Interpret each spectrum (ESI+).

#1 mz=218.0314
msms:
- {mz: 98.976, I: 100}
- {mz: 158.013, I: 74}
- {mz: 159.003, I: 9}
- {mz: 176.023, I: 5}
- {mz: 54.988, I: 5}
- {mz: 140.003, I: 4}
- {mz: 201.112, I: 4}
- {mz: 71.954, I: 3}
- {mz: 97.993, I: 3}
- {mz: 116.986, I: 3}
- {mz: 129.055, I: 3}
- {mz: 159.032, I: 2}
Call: Reads as calcium adduct ion (CaC6H12NO5+). (p = 0.62). Eluted at 16.6 min.

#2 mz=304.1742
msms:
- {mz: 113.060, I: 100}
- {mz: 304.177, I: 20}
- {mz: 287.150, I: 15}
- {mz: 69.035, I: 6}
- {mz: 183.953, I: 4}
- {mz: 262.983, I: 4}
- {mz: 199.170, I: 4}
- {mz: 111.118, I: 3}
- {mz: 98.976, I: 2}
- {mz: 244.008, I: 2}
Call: Likely C=C(C)C(=O)OCCOCCOCCOC(=O)C(=C)C (C14H22O6, [M+NH4]+). (p = 0.79). Eluted at 16.9 min.
Annotated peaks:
113.060: C6H9O2+ (loss of C8H17NO4)
287.150: C14H23O6+ (loss of NH3)
304.177: C14H26NO6+ precursor
Chance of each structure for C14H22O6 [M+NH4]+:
0.79 C=C(C)C(=O)OCCOCCOCCOC(=O)C(=C)C
0.21 something else

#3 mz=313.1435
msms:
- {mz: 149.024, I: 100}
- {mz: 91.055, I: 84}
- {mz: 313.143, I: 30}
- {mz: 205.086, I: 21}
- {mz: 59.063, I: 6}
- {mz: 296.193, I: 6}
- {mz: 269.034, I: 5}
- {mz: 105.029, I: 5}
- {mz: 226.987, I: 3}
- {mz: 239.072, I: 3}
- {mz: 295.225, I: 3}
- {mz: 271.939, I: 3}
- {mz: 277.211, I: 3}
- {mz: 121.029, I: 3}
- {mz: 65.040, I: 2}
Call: [M+H]+ of C19H20O4; probably Benzyl butyl phthalate, CCCCOC(=O)c1ccccc1C(=O)OCc1ccccc1 or a near isomer. (p = 0.80). Eluted at 17.3 min.
Annotated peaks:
91.055: C7H7+
149.024: C8H5O3+ (loss of C11H16O)
205.086: C12H13O3+ (loss of C7H8O)
313.143: C19H21O4+ precursor
Chance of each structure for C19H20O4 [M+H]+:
0.44 Benzyl butyl phthalate, CCCCOC(=O)c1ccccc1C(=O)OCc1ccccc1
0.56 something else

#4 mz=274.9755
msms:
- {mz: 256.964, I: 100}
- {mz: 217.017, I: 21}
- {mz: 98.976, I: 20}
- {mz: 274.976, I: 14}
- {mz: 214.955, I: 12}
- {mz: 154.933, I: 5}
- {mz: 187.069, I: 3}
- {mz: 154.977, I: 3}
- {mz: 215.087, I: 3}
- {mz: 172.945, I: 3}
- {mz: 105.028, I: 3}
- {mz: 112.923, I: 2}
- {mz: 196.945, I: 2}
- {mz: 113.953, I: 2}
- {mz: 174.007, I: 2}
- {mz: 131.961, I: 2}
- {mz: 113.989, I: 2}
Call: Likely inorganic or metal-containing ion. (p = 0.80). Eluted at 17.8 min.

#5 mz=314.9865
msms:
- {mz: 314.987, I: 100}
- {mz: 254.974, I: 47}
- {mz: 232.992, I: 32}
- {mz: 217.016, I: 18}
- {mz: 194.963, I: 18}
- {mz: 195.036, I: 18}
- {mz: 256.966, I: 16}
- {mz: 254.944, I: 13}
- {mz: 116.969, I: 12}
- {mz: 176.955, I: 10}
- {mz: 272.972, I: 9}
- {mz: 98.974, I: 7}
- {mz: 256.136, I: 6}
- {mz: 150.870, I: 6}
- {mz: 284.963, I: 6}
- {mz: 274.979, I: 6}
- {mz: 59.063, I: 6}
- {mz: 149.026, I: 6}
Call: Likely inorganic or metal-containing ion. This scan alone may not settle the call. (p = 0.75). Eluted at 17.8 min.

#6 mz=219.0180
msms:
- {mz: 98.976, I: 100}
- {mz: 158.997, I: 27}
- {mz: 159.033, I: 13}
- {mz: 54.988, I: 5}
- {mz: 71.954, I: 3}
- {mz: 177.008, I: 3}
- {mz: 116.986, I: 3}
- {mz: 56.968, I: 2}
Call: Likely metal adduct ion. (p = 0.66). Eluted at 18.3 min.

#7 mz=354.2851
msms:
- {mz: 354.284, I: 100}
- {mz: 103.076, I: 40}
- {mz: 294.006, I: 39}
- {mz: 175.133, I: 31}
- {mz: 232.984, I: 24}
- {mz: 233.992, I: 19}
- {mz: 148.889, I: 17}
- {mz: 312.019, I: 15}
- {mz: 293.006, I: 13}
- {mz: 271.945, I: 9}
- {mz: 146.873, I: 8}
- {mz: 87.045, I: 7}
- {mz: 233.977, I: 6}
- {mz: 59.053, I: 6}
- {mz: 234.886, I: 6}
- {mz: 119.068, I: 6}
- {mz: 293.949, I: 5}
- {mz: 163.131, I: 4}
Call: C17H40NO6+; most likely C17H36O6 as [M+NH4]+. No structure assigned. Eluted at 18.5 min.

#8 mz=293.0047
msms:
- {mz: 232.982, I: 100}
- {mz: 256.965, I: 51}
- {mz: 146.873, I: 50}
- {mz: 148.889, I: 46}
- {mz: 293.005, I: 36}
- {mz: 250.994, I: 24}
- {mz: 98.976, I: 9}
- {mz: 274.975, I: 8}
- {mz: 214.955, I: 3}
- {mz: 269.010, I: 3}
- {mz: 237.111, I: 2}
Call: Likely inorganic or metal-containing ion. (p = 0.80). Eluted at 18.6 min.

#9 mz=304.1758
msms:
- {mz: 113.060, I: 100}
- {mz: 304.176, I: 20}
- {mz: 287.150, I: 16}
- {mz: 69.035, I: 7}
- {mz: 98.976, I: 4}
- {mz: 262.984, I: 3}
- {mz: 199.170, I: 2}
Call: Likely C=C(C)C(=O)OCCOCCOCCOC(=O)C(=C)C (C14H22O6, [M+NH4]+). (p = 0.79). Eluted at 18.7 min.
Annotated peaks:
113.060: C6H9O2+ (loss of C8H17NO4)
287.150: C14H23O6+ (loss of NH3)
304.176: C14H26NO6+ precursor
Chance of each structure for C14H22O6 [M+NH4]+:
0.79 C=C(C)C(=O)OCCOCCOCCOC(=O)C(=C)C
0.21 something else

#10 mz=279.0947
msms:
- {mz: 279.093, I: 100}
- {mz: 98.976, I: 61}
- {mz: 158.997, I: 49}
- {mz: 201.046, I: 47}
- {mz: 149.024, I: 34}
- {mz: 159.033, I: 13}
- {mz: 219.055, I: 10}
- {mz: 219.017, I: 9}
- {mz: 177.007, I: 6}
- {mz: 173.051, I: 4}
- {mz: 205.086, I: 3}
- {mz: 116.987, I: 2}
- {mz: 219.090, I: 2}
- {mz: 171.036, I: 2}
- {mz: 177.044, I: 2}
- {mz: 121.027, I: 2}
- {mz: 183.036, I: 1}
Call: Ion formula C18H16OP+; adduct and structure open. Some main peaks are unassigned, so the spectrum may be mixed. Eluted at 19.4 min.

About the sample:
Source: Homo sapiens
Method: positive mode QTOF
Clinical group: bipolar disorder (type I)
Material: fasted plasma
Data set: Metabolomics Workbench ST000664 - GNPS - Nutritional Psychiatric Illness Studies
Keywords: Metabolomics Workbench, ST000664, MS analysis
Accession: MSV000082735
